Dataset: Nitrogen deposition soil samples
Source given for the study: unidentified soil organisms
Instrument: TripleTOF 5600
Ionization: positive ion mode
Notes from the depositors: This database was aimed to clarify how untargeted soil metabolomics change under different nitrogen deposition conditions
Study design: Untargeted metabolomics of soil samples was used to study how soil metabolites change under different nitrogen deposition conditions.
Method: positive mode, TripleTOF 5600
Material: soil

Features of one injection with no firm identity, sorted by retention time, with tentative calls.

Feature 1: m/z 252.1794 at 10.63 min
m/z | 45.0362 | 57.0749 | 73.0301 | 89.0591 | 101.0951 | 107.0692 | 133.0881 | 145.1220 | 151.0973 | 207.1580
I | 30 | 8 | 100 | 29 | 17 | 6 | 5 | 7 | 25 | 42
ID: Ion formula C11H26NO5+; adduct and structure open. Much of the strong signal is not assigned to this ion.

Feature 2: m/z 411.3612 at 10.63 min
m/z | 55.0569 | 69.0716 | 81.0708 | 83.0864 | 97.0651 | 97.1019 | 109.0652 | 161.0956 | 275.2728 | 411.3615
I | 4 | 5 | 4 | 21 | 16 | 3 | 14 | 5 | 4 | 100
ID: [M+H]+ of C29H46O; best candidate, uncertain: Stigmasta-4,22-dien-3-one, CCC(C=CC(C)C1CCC2C3CCC4=CC(=O)CCC4(C)C3CCC12C)C(C)C. Confidence 0.54.
Candidates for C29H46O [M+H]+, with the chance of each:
  Stigmasta-4,22-dien-3-one, CCC(C=CC(C)C1CCC2C3CCC4=CC(=O)CCC4(C)C3CCC12C)C(C)C, p=0.54
  other, p=0.46
Fragment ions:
  411.3615 C29H47O+ precursor
  275.2728 C20H35+
  161.0956 C11H13O+
  109.0652 C7H9O+
  97.1019 C7H13+
  97.0651 C6H9O+
  83.0864 C6H11+
  81.0708 C6H9+

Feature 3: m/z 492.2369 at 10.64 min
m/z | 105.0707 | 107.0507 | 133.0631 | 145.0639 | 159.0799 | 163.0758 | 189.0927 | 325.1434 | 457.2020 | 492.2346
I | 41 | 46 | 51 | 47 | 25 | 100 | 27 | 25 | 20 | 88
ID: Ion C29H34NO6+, likely [M+NH4]+ of C29H30O6; structure open. Confidence 0.94.
Candidates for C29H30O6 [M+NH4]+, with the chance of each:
  c1ccc(OCC2CO2)c(Cc2cccc(Cc3ccccc3OCC3CO3)c2OCC2CO2)c1, p=0.09
  CC(c1ccc(OCC2CO2)cc1)(c1ccc(OCC2CO2)cc1)c1ccc(OCC2CO2)cc1, p=0.06
  c1cc(OCC2CO2)ccc1Cc1ccc(Cc2ccc(OCC3CO3)cc2)c(OCC2CO2)c1, p=0.04
  other, p=0.81
Fragment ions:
  492.2346 C29H34NO6+ precursor
  457.2020 C29H29O5+ loss of H2O + NH3
  325.1434 C20H21O4+
  163.0758 C10H11O2+
  159.0799 C11H11O+
  145.0639 C10H9O+
  105.0707 C8H9+

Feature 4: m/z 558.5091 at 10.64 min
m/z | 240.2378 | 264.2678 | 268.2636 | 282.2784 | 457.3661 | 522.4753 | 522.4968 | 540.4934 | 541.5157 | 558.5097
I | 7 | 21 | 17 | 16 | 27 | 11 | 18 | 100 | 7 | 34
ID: Ion formula C33H68NO5+; adduct and structure open. This ion alone may not settle the call.

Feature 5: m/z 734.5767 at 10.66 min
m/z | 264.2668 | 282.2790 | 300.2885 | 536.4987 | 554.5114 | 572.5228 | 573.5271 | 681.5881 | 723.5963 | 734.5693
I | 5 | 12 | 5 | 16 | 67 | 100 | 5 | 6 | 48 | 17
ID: Best ion formula, uncertain: C40H80NO10+. Class: Sphingolipids. Confidence 0.58.
Fragment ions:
  734.5693 C40H80NO10+ precursor
  572.5228 C34H70NO5+
  554.5114 C34H68NO4+
  536.4987 C38H64O+•
  300.2885 C18H38NO2+
  282.2790 C18H36NO+
  264.2668 C18H34N+

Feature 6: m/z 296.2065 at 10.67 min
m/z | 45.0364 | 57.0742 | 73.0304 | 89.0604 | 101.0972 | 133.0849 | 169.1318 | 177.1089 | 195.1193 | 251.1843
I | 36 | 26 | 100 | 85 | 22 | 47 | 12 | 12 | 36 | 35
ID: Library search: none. No confident formula. Losses from the precursor: CH3NO to 251.1843. Low-mass fragments fit 101.0972 C6H13O+, 89.0604 C4H9O2+. Commonly read as 89.0604 (polyethylene glycol unit), though other structures fit.

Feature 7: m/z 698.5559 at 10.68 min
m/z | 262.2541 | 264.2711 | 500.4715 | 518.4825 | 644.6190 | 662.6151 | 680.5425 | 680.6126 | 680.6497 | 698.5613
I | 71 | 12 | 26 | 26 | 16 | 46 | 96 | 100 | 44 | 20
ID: Ion formula C40H76NO8+; adduct and structure open.

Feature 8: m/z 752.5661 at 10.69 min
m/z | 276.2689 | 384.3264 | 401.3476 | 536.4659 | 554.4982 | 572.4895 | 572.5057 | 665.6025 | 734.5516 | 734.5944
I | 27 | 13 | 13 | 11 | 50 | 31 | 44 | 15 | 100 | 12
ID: Best ion formula, uncertain: C43H78NO9+. Confidence 0.79.
Fragment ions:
  734.5516 C43H76NO8+ loss of H2O
  572.5057 C37H66NO3+
  572.4895 C33H66NO6+
  536.4659 C33H62NO4+
  384.3264 C26H42NO+
  276.2689 C19H34N+

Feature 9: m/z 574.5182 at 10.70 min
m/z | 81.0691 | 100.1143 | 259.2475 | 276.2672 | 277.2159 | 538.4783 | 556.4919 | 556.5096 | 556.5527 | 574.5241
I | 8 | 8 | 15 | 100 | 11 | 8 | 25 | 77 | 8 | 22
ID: Tentatively the lipid Cer 37:4;O2 (C37H67NO3, [M+H]+). Confidence 0.58.
Fragment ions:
  574.5241 C37H68NO3+ precursor
  556.5096 C37H66NO2+ loss of H2O
  277.2159 C18H29O2+
  276.2672 C19H34N+
  81.0691 C6H9+

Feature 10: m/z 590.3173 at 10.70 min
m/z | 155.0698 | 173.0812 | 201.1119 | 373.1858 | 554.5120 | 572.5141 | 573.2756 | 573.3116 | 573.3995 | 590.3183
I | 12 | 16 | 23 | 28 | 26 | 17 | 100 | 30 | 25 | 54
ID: Ion formula C28H48NO12+; adduct and structure open. This scan alone may not settle the call.

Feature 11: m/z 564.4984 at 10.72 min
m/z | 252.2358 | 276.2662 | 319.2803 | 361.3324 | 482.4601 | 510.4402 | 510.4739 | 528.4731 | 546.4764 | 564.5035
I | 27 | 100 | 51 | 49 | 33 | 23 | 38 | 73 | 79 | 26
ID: Best ion formula, uncertain: C35H66NO4+.

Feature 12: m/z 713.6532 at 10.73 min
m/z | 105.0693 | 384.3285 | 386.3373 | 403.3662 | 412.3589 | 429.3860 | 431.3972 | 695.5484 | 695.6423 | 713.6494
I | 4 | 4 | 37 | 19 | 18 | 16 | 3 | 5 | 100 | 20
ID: Best ion formula, uncertain: C46H85N2O3+. Confidence 0.61.
Fragment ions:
  713.6494 C46H85N2O3+ precursor
  695.6423 C46H83N2O2+ loss of H2O
  429.3860 C28H49N2O+
  412.3589 C28H46NO+
  403.3662 C26H47N2O+

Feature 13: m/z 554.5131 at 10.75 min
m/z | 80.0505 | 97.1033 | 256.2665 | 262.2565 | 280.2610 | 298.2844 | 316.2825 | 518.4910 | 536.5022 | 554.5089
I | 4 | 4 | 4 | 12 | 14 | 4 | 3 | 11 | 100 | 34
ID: Ion C34H68NO4+, likely [M+H]+ of C34H67NO4; structure open. This scan alone may not settle the call. Confidence 0.82.
Fragment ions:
  554.5089 C34H68NO4+ precursor
  536.5022 C34H66NO3+ loss of H2O
  518.4910 C34H64NO2+ loss of 2 H2O

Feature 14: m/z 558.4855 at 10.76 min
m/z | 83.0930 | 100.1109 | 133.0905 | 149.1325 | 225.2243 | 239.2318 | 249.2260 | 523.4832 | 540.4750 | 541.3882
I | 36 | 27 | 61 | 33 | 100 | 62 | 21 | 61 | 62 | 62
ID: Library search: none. No confident formula. Losses from the precursor: H2O to 540.4750. Low-mass fragments fit 149.1325 C11H17+, 100.1109 C6H14N+.

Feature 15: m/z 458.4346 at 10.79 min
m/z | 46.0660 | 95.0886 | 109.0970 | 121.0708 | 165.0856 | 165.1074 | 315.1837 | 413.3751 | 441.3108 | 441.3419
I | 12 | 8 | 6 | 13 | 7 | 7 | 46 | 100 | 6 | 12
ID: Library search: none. No confident formula. Losses from the precursor: C2H7N to 413.3751. Low-mass fragments fit 46.0660 C2H8N+.
